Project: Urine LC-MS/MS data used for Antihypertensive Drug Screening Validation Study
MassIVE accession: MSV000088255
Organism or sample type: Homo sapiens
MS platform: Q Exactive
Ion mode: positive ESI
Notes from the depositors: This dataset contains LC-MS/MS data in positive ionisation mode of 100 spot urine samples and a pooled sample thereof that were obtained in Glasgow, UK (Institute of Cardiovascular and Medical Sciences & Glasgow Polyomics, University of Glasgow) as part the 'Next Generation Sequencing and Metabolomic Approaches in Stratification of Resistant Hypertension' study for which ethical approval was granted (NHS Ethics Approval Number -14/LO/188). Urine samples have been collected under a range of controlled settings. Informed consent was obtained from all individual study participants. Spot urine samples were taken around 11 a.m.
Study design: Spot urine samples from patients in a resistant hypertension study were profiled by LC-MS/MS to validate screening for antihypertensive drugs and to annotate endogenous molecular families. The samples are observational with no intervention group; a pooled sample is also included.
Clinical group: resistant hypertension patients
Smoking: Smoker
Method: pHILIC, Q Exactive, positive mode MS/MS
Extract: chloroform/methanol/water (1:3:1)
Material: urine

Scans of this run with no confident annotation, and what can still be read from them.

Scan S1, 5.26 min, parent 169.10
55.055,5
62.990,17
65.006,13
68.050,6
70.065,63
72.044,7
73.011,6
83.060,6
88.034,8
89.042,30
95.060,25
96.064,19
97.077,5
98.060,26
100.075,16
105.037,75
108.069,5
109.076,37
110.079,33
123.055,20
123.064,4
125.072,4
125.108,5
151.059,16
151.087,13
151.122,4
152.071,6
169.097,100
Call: Low-mass fragments fit 55.055 C4H7+. Formula: undetermined. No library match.

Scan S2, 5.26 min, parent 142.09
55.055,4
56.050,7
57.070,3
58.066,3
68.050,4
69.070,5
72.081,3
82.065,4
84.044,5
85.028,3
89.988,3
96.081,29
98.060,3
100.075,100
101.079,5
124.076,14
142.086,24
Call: Formula: undetermined. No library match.

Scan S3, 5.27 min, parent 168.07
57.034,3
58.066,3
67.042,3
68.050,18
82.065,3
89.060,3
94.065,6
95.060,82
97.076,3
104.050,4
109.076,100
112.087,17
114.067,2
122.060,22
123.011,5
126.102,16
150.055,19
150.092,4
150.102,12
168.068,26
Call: Low-mass fragments fit 109.076 C6H9N2+, 95.060 C5H7N2+, 94.065 C6H8N+. Formula: undetermined. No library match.

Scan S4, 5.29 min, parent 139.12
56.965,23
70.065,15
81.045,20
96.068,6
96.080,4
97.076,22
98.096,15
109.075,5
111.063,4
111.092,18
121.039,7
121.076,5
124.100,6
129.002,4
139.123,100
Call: The ion at 70.065 would be the monomer if this is a proton-bound dimer. Formula: undetermined. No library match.

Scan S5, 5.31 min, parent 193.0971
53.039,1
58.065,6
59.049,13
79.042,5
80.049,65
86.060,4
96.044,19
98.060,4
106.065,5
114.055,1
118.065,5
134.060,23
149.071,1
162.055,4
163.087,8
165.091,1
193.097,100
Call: Low-mass fragments fit 106.065 C7H8N+, 96.044 C5H6NO+, 80.049 C5H6N+, 59.049 C3H7O+, 58.065 C3H8N+. Formula: undetermined. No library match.

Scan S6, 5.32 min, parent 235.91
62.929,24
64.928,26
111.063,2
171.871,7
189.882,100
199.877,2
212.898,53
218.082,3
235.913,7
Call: Reads as inorganic or metal-containing ion. Confidence 0.80.

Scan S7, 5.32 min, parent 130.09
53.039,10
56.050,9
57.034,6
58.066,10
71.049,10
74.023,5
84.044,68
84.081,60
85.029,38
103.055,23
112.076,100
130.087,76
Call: Formula: undetermined. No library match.

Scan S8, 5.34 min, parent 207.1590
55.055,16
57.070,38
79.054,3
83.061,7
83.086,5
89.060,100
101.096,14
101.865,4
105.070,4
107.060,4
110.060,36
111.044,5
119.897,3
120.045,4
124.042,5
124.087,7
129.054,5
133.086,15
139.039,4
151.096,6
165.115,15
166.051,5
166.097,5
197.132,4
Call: Low-mass fragments fit 133.086 C6H13O3+, 101.096 C6H13O+, 89.060 C4H9O2+, 83.061 C4H7N2+, 57.070 C4H9+. Commonly read as 133.086 (polyethylene glycol unit), 89.060 (polyethylene glycol unit), though other structures fit. Formula: undetermined. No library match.
